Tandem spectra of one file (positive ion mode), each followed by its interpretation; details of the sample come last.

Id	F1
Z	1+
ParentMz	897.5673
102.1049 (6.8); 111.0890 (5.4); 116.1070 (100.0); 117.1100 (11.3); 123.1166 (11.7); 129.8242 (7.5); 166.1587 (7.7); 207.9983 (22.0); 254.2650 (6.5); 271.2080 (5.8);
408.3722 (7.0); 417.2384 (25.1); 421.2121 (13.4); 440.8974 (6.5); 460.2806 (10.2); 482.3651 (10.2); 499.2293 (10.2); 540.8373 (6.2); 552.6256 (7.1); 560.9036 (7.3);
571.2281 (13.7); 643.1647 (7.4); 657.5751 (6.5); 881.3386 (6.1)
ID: By mass alone: 166.1587 C11H20N+, 123.1166 C9H15+. No confident formula. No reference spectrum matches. Observed at 1366 s.

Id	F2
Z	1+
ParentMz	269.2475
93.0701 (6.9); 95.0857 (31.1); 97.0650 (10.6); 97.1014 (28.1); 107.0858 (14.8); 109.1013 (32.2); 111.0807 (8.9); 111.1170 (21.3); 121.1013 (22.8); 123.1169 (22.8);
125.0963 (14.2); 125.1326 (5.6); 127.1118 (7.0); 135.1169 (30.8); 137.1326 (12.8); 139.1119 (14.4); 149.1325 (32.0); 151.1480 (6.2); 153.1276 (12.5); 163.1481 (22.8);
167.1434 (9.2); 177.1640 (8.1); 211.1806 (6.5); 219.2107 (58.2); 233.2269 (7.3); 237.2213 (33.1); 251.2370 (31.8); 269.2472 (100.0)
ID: Ion formula C17H33O2+; adduct and structure open. Likely class: Fatty Acyls. Estimated probability 1.00. Observed at 1349 s.
Peak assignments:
93.0701 C7H9+
95.0857 C7H11+
97.0650 C6H9O+
97.1014 C7H13+
107.0858 C8H11+
109.1013 C8H13+
111.0807 C7H11O+
111.1170 C8H15+
121.1013 C9H13+
123.1169 C9H15+
125.0963 C8H13O+
125.1326 C9H17+
127.1118 C8H15O+
135.1169 C10H15+
137.1326 C10H17+
139.1119 C9H15O+
151.1480 C11H19+
153.1276 C10H17O+
167.1434 C11H19O+
219.2107 C16H27+ loss of CH6O2
233.2269 C17H29+ loss of 2 H2O
237.2213 C16H29O+ loss of CH4O
251.2370 C17H31O+ loss of H2O
269.2472 precursor

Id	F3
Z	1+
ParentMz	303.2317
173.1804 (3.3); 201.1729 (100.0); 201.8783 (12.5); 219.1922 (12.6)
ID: Ion formula C20H31O2+; adduct and structure open. A better scan would help confirm this. Some main peaks are unassigned, so the spectrum may be mixed. Observed at 1395 s.

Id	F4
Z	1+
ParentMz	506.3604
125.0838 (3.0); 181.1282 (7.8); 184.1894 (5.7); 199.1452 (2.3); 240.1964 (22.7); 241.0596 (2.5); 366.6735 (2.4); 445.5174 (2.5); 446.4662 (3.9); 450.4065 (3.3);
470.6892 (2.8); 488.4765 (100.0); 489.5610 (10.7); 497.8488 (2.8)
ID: Ion formula C26H53NO6P+; adduct and structure open. A better scan would help confirm this. Observed at 1352 s.

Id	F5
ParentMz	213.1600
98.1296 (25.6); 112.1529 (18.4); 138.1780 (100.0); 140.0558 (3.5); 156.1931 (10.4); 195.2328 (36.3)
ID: Ion formula C11H21N2O2+; adduct and structure open. A better scan would help confirm this. Some main peaks are unassigned, so the spectrum may be mixed. Observed at 1361 s.

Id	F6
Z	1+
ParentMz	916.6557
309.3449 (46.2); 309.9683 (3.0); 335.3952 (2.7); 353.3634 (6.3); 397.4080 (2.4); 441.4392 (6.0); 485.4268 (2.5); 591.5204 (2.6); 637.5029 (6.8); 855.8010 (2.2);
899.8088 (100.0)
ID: Best ion formula, uncertain: C46H94NO16+. A better scan would help confirm this. Some main peaks are unassigned, so the spectrum may be mixed. Observed at 1438 s.

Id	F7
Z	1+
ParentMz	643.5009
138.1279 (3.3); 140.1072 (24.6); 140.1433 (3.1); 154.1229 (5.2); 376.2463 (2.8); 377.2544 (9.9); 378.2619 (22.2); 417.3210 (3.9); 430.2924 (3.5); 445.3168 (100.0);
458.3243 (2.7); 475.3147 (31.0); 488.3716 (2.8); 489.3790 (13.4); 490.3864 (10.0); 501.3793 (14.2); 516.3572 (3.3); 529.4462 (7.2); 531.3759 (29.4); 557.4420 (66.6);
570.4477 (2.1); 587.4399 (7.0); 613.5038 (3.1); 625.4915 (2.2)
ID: Reads as inorganic or metal-containing ion. A better scan would help confirm this. Estimated probability 0.77. Observed at 1410 s.

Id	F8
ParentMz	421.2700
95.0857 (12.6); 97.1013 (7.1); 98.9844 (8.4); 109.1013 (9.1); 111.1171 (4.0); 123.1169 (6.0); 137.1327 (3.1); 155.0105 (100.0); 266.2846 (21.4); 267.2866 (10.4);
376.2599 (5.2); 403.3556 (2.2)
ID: Likely formula C21H41O6P ([M+H]+, ion C21H42O6P+). Estimated probability 0.71. Observed at 1382 s.
Peak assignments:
95.0857 C7H11+
97.1013 C7H13+
98.9844 H4O4P+
109.1013 C8H13+
111.1171 C8H15+
123.1169 C9H15+
155.0105 C3H8O5P+

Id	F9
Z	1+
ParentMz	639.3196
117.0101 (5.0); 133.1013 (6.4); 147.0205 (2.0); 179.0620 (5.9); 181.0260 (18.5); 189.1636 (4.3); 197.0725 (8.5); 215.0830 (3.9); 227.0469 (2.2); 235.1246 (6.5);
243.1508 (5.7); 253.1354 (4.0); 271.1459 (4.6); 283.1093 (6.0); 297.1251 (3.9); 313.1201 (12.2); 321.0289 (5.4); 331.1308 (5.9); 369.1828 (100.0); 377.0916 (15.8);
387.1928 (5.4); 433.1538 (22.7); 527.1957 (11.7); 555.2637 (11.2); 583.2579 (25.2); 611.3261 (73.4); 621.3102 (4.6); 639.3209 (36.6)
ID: Losses from the precursor: CO to 611.3261, C4H8 to 583.2579. By mass alone: 133.1013 C10H13+. No confident formula. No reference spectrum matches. Observed at 1385 s.

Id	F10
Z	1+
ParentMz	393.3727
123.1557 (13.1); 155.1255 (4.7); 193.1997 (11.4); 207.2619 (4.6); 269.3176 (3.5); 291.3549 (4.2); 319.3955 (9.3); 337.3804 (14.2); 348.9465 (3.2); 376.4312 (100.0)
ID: Best ion formula, uncertain: C26H49O2+. A better scan would help confirm this. Some main peaks are unassigned, so the spectrum may be mixed. Observed at 1420 s.

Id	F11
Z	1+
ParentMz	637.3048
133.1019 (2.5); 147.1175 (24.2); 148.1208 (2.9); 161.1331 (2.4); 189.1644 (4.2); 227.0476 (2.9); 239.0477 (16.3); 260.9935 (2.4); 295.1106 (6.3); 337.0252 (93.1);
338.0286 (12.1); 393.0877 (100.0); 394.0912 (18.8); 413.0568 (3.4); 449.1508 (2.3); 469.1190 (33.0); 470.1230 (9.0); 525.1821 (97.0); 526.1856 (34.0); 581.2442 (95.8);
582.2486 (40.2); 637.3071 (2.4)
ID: Best ion formula, uncertain: C33H51O8P2+. Estimated probability 0.58. Observed at 1424 s.
Possible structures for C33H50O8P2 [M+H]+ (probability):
CC(C)(C)c1ccc(OP2(=O)OCC3(CO2)COP(=O)(Oc2ccc(C(C)(C)C)cc2C(C)(C)C)OC3)c(C(C)(C)C)c1, p=29%
not listed, p=71%
Peak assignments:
147.1175 C11H15+
189.1644 C14H21+
393.0877 C15H23O8P2+
469.1190 C21H27O8P2+
525.1821 C25H35O8P2+
581.2442 C29H43O8P2+ loss of C4H8
637.3071 precursor

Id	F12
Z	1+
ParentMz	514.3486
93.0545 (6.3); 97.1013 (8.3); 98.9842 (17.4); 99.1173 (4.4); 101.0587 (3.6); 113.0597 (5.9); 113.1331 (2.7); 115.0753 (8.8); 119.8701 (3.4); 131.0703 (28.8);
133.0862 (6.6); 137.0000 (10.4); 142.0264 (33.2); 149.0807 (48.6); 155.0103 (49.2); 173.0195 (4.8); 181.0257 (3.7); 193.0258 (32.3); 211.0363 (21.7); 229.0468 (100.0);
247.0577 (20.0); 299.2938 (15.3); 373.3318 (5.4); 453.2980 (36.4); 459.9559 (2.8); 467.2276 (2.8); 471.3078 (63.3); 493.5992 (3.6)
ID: Best ion formula, uncertain: C24H53NO8P+. Estimated probability 0.77. Observed at 1381 s.
Peak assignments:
93.0545 C3H9O3+
97.1013 C7H13+
98.9842 H4O4P+
99.1173 C7H15+
113.0597 C6H9O2+
115.0753 C6H11O2+
131.0703 C6H11O3+
133.0862 C6H13O3+
137.0000 C3H6O4P+
149.0807 C6H13O4+
155.0103 C3H8O5P+
193.0258 C6H10O5P+
211.0363 C6H12O6P+
229.0468 C6H14O7P+
247.0577 C6H16O8P+
299.2938 C19H39O2+
373.3318 C22H45O4+
453.2980 C22H46O7P+ loss of C2H7NO
471.3078 C22H48O8P+ loss of C2H5N

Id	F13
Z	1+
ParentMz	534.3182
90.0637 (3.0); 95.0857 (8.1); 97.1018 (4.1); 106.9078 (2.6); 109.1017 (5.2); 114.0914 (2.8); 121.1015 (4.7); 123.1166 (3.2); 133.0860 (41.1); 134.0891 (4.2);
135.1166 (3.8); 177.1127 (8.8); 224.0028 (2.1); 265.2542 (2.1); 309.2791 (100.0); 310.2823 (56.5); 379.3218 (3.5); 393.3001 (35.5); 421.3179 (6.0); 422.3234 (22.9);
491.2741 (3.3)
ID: Losses from the precursor: C2H8NO4P to 393.3001. By mass alone: 109.1017 C8H13+, 95.0857 C7H11+. No confident formula. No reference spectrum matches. Observed at 1390 s.

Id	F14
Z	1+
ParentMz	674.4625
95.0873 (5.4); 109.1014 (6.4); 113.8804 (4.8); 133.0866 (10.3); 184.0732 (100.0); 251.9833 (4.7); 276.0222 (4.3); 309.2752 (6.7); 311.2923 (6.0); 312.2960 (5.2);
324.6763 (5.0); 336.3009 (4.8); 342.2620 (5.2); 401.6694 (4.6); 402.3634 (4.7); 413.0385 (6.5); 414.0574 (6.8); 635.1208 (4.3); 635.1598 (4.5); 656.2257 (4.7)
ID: By mass alone: 133.0866 C6H13O3+, 109.1014 C8H13+. No confident formula. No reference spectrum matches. Observed at 1426 s.

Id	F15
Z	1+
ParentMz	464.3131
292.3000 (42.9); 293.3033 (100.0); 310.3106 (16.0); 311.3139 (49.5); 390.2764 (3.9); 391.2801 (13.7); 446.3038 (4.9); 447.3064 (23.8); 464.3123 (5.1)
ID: Ion formula C23H47NO6P+; adduct and structure open. Observed at 1392 s.

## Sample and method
Species: Homo sapiens
Acquired on: LTQ Orbitrap Velos
Run details: time: 36 h; material: primary human airway epithelial cells; method: lipidomics LC-MS/MS positive mode, HSS T3 column, LTQ Orbitrap Velos; treatment: icMERS-CoV infection
Study: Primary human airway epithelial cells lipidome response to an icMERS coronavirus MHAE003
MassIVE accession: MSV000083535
